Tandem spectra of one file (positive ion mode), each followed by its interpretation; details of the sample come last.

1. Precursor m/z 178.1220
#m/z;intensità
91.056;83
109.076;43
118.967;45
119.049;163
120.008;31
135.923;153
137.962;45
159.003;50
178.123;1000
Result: Ion formula C11H16NO+; adduct and structure open. It comes off at 10.1 min.

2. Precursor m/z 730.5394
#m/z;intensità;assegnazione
85.103;27;
86.095;28;
124.998;56;C2H6O4P+
143.084;33;
146.982;21;
184.073;1000;C5H15NO4P+
186.075;27;
203.134;23;
239.235;43;C16H31O+
287.850;29;
305.951;35;
325.279;22;
360.819;20;
423.821;21;
450.361;23;
457.180;24;
471.260;25;
479.317;28;
500.691;25;
502.298;21;
535.803;21;
536.497;28;
563.507;247;C39H65NO+•
577.134;43;
580.735;25;
667.498;25;
669.489;26;
691.464;22;
694.336;29;
727.153;20;
727.464;32;
727.560;29;
728.547;25;
730.540;461;C40H77NO8P+ (precursor)
Result: Probably PC 32:2, C40H76NO8P, as [M+H]+. Confidence 0.75. It comes off at 10.2 min.

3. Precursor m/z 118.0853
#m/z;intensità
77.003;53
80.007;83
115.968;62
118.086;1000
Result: Ion formula probably C5H12NO2+. A better scan would help confirm this. It comes off at 9.8 min.

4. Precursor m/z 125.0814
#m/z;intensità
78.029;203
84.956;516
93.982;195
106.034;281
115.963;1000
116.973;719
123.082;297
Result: Reads as inorganic or metal-containing ion. Confidence 0.80. It comes off at 10.0 min.

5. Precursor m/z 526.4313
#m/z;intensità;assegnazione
89.060;286;
96.921;58;
125.084;62;
133.086;366;
134.080;62;
149.138;66;
157.124;62;
174.986;51;
177.111;154;
178.115;255;
184.073;123;C9H12O4+•
197.122;51;
215.145;68;
221.137;113;
227.050;49;
227.182;47;
235.225;53;
250.987;49;
320.000;64;
326.877;47;
327.199;885;C14H31O8+
328.202;72;
330.040;64;
342.320;97;
346.944;53;
355.141;60;
394.716;72;
411.023;233;
411.302;47;
509.414;115;
510.376;62;
523.597;109;
523.661;51;
524.362;113;
524.602;66;
526.428;1000;C27H60NO8+ (precursor)
Result: Ion formula probably C27H60NO8+. The call may need more than this one scan. Confidence 0.60. It comes off at 9.9 min.

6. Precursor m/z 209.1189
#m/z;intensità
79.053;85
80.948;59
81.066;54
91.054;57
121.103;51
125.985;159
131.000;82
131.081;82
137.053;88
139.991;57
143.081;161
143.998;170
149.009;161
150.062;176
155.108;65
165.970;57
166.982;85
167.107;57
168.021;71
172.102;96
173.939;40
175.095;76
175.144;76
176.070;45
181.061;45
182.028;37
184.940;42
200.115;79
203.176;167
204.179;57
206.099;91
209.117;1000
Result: Precursor loses C2H2O to 167.107. It comes off at 9.9 min.

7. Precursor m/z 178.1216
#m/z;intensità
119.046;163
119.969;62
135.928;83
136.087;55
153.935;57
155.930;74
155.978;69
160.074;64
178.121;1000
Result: Ion formula probably C11H16NO+. A better scan would help confirm this. It comes off at 10.1 min.

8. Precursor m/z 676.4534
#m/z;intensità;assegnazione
86.097;32;
124.998;30;
155.104;30;
184.042;33;
184.072;1000;C5H15NO4P+
185.081;41;C9H13O4+
367.296;21;
493.390;37;
628.133;22;
676.453;482;C35H67NO9P+ (precursor)
Result: C35H67NO9P+; most likely C35H66NO9P as [M+H]+. No structure assigned. Likely class: Glycerophospholipids. Confidence 0.83. It comes off at 9.8 min.

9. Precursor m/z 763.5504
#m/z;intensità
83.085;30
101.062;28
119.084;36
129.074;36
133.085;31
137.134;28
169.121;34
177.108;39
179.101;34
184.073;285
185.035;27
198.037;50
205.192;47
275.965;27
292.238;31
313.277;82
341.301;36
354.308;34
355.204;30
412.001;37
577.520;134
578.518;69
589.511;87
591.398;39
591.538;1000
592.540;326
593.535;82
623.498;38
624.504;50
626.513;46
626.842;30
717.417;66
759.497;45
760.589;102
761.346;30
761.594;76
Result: Ion formula C41H80O10P+; adduct and structure open. It comes off at 10.2 min.

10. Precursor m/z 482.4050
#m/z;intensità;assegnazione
89.059;204;
91.073;54;
133.084;245;
140.892;65;
157.016;79;
177.054;68;
177.109;185;
184.887;71;
230.042;60;
232.104;57;
239.132;54;
239.244;73;
240.024;57;
283.174;1000;C12H27O7+
285.178;103;
293.231;62;C15H33O5+
298.015;52;
305.146;60;
334.130;68;
337.194;87;
339.281;71;
364.959;62;
371.232;82;
385.218;54;
394.879;65;
403.769;60;
416.266;68;
417.208;65;
418.209;68;
433.205;60;
439.233;73;
463.032;92;
463.869;109;
465.380;182;
466.371;57;C24H52NO7+
480.364;220;
Result: C25H56NO7+; most likely C25H52O7 as [M+NH4]+. No structure assigned. Likely class: Organooxygen compounds. A better scan would help confirm this. Confidence 0.88. It comes off at 9.9 min.
Ranked candidates for C25H52O7 [M+NH4]+: 0.20 CCCCCCCCCCCCCOCCOCCOCCOCCOCCOCCO | 0.09 CCCCCCCCCCCC(C)OCCOCCOCCOCCOCCOCCO (in silico) | 0.71 other

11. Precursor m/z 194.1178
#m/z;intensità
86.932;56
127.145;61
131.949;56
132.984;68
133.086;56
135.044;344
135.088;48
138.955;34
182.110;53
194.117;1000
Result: Ion formula probably C11H16NO2+. It comes off at 10.1 min.

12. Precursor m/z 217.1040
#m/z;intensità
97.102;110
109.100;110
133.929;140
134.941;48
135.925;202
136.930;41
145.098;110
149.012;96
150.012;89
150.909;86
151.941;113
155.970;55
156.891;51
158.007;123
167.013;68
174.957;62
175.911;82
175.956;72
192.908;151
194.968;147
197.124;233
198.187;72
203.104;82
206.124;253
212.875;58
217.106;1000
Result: No annotation. It comes off at 9.9 min.

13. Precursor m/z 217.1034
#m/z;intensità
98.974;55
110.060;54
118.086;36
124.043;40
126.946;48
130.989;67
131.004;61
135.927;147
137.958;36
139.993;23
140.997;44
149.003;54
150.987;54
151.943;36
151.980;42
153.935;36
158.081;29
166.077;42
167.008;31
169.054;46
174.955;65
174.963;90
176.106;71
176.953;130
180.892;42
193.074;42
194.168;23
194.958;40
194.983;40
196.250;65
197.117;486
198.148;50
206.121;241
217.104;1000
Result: Unknown. It comes off at 9.9 min.

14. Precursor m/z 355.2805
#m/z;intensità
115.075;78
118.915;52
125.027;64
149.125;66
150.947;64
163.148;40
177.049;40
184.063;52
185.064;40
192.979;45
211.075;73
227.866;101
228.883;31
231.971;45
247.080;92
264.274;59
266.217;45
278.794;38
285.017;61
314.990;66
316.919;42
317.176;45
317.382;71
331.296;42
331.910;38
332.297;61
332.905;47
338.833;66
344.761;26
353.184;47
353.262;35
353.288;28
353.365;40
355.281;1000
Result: Ion formula probably C19H40NaO4+. This ion alone may not settle the call. It comes off at 9.9 min.

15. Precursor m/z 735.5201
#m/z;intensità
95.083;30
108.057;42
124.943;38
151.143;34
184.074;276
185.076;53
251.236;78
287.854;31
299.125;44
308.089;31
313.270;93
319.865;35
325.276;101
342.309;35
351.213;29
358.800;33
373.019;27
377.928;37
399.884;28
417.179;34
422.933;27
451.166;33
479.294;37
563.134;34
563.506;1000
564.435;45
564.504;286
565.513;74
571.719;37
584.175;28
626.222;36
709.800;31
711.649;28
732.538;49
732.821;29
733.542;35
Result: Ion formula probably C39H76O10P+. It comes off at 10.0 min.

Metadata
Organism: Mus musculus
Mass spectrometer: maXis
Health: autism spectrum disorder model
Data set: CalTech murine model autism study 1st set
